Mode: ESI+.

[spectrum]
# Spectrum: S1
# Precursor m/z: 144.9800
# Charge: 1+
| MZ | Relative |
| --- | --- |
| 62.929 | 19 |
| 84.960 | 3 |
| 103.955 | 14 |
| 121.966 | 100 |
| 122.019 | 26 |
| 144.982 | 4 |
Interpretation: Reads as inorganic or metal-containing ion. Estimated probability 0.80. Observed at 6.4 min.

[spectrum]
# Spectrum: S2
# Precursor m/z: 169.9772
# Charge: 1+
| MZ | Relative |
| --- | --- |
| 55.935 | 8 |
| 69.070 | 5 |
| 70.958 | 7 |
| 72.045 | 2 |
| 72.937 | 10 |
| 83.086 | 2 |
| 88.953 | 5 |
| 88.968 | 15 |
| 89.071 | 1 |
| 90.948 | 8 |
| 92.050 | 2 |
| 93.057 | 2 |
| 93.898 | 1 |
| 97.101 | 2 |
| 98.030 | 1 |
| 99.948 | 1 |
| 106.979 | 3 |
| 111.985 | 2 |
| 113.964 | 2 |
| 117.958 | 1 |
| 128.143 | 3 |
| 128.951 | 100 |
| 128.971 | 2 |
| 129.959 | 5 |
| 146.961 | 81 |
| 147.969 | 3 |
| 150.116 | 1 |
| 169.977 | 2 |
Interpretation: Reads as inorganic or metal-containing ion. Estimated probability 0.80. Observed at 6.4 min.

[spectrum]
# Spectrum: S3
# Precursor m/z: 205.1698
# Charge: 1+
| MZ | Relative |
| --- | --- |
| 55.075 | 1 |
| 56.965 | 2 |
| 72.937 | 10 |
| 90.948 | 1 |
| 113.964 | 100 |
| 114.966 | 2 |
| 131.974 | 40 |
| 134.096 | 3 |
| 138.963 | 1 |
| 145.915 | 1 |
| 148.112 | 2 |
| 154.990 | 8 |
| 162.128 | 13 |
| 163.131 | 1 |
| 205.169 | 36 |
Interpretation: Ion formula probably C13H21N2+. This spectrum alone may not be enough to confirm it. Some main peaks are unassigned, so the spectrum may be mixed. Observed at 6.5 min.

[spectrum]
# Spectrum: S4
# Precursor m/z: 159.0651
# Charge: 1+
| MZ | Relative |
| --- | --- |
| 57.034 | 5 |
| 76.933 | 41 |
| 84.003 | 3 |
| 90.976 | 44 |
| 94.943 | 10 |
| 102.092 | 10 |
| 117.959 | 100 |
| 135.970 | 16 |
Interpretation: Reads as inorganic or metal-containing ion. Estimated probability 0.80. Observed at 6.3 min.

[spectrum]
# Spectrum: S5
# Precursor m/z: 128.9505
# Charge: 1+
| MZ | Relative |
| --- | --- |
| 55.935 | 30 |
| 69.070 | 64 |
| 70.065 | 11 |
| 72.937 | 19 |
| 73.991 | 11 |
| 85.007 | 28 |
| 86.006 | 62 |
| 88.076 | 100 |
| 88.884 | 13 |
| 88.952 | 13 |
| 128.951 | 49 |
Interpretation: Likely iron adduct ion: FeC2H3NO2+. A better scan would help confirm this. Estimated probability 0.95. Observed at 6.3 min.

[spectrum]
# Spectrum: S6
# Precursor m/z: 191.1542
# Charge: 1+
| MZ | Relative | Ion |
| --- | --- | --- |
| 73.005 | 3 |  |
| 73.932 | 3 |  |
| 145.104 | 4 |  |
| 148.112 | 87 | C10H14N+ (C2H5N lost) |
| 174.127 | 7 | C12H16N+ (NH3 lost) |
| 191.154 | 100 | C12H19N2+ (precursor) |
Interpretation: Ion formula probably C12H19N2+. Estimated probability 0.62. Observed at 6.4 min.

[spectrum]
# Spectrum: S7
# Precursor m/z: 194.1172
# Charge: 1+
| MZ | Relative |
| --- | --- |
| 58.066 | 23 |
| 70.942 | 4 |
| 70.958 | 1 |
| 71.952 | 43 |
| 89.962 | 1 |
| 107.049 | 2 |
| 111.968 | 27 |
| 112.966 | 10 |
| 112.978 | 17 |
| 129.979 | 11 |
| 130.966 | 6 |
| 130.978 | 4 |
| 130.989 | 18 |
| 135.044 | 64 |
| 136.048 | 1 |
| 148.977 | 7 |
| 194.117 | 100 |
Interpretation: Likely formula C11H16NO2 ([M]+, ion C11H16NO2+). Observed at 6.3 min.

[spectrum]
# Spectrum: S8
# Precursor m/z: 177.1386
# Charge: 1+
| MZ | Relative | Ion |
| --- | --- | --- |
| 50.895 | 1 |  |
| 57.926 | 1 |  |
| 58.065 | 2 | C3H8N+ (C8H9N lost) |
| 81.984 | 2 |  |
| 87.880 | 1 |  |
| 107.085 | 2 | C8H11+ (C3H6N2 lost) |
| 119.049 | 13 |  |
| 126.064 | 2 |  |
| 134.096 | 33 | C9H12N+ (C2H5N lost) |
| 177.138 | 100 | C11H17N2+ (precursor) |
Interpretation: Likely formula C11H16N2 ([M+H]+, ion C11H17N2+). Estimated probability 0.87. Observed at 6.5 min.
Ranked candidates for C11H16N2 [M+H]+: 1-(3-Methylphenyl)piperazine, Cc1cccc(N2CCNCC2)c1 0.20 | 1-(4-methylphenyl)piperazine, Cc1ccc(N2CCNCC2)cc1 0.05 | Ortho-Methylphenylpiperazine, Cc1ccccc1N1CCNCC1 0.03 | 1-methyl-3-phenylpiperazine, CN1CCNC(c2ccccc2)C1 0.03 | none of these 0.69

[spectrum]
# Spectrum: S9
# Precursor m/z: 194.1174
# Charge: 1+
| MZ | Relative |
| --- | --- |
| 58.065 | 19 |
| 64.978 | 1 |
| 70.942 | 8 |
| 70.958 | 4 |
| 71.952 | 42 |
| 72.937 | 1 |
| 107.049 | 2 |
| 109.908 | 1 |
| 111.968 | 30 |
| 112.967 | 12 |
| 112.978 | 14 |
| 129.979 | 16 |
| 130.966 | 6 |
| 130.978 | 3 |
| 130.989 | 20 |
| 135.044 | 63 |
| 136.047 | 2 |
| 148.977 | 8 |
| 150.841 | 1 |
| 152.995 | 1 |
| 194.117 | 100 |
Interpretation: Likely formula C11H16NO2 ([M]+, ion C11H16NO2+). Observed at 6.5 min.

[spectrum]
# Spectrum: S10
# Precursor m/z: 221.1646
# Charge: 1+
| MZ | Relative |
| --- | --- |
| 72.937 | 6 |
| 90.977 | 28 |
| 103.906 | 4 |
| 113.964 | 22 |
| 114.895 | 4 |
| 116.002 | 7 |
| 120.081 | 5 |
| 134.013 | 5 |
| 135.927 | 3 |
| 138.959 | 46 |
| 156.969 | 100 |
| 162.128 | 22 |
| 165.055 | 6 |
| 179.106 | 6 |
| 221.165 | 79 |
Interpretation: Reads as inorganic or metal-containing ion. Estimated probability 0.80. Observed at 6.4 min.

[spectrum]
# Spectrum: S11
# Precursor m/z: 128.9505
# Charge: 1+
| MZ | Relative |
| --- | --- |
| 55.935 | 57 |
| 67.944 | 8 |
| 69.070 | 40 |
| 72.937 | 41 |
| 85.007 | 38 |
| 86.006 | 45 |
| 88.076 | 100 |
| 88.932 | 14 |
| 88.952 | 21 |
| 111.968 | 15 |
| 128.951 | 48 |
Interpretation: Likely iron adduct ion: FeC2H3NO2+. A better scan would help confirm this. Estimated probability 0.95. Observed at 6.5 min.

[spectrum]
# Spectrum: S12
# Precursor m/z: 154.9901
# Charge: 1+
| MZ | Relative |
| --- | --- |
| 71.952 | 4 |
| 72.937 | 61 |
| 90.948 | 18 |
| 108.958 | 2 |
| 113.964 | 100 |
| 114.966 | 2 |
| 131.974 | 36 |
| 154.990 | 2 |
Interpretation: Reads as inorganic or metal-containing ion. Estimated probability 0.80. Observed at 6.3 min.

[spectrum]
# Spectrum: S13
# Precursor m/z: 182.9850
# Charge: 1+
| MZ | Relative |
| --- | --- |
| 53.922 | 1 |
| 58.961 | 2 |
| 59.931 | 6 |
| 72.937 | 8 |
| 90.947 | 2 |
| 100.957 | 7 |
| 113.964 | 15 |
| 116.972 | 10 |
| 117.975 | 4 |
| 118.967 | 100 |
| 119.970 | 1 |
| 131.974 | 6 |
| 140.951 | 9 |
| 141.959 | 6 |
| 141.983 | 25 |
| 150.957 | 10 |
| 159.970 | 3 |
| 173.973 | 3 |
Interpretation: Reads as inorganic or metal-containing ion. Estimated probability 0.80. Observed at 6.6 min.

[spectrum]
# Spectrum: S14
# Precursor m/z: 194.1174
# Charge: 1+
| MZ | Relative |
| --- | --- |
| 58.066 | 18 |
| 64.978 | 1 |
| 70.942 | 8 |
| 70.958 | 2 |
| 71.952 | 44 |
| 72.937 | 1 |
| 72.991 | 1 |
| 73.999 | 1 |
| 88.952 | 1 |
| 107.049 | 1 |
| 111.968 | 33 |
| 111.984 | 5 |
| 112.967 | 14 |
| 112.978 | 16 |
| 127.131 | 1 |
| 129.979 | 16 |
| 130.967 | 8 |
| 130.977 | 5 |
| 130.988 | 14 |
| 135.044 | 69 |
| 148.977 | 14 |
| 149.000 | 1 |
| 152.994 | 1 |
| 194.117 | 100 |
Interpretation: Likely formula C11H16NO2 ([M]+, ion C11H16NO2+). Observed at 6.6 min.

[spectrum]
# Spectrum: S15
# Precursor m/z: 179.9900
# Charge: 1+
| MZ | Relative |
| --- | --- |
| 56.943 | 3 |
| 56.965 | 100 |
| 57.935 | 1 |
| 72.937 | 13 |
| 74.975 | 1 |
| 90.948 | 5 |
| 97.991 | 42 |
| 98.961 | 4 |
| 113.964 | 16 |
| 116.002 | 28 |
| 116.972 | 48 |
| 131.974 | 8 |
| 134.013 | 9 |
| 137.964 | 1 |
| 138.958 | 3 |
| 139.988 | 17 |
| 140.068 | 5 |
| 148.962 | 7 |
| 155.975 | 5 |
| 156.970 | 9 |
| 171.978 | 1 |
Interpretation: Reads as inorganic or metal-containing ion. Estimated probability 0.80. Observed at 6.5 min.

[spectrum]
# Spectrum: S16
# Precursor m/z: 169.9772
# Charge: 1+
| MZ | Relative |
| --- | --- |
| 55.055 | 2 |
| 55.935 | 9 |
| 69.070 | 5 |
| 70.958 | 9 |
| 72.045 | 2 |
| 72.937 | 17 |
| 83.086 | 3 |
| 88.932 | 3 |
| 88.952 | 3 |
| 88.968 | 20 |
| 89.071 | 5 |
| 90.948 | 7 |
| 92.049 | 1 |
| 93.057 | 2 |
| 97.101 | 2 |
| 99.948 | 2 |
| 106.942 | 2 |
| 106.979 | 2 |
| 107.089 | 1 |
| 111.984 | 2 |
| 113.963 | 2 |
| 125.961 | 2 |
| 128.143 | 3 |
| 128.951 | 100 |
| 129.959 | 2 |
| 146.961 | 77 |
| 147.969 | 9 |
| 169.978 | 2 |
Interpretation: Reads as inorganic or metal-containing ion. Estimated probability 0.80. Observed at 6.6 min.

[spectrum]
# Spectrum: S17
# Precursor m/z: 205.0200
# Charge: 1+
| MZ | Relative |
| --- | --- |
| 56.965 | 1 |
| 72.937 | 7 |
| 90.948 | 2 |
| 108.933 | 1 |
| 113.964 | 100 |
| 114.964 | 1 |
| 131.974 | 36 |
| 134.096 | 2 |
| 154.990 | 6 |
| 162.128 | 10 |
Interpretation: Reads as inorganic or metal-containing ion. Estimated probability 0.80. Observed at 6.6 min.

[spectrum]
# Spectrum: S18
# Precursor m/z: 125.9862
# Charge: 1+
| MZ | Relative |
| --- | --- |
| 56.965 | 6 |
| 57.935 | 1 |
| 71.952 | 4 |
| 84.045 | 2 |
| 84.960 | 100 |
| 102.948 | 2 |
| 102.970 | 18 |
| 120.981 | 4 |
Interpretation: Likely calcium adduct ion: CaC3H4NO2+. Estimated probability 0.65. Observed at 6.6 min.

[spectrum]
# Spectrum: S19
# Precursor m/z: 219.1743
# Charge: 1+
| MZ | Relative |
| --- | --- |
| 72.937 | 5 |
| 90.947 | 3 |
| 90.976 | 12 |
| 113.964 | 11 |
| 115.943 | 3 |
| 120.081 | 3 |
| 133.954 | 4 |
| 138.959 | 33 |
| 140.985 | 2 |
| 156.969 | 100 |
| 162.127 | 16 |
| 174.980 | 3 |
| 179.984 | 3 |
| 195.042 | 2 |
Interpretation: The ion is C15H23O+. A better scan would help confirm this. Some main peaks are unassigned, so the spectrum may be mixed. Observed at 6.6 min.

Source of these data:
Organism: Rattus
Instrument: Q Exactive
Preparation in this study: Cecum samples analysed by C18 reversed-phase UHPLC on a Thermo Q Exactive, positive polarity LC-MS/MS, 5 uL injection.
Run details: material: standard mix; method: C18 reversed-phase UHPLC, Q Exactive, positive mode; run type: standard
Project: SEED - Rat Cecum
Keywords: SEED, CMI, rat, cecum
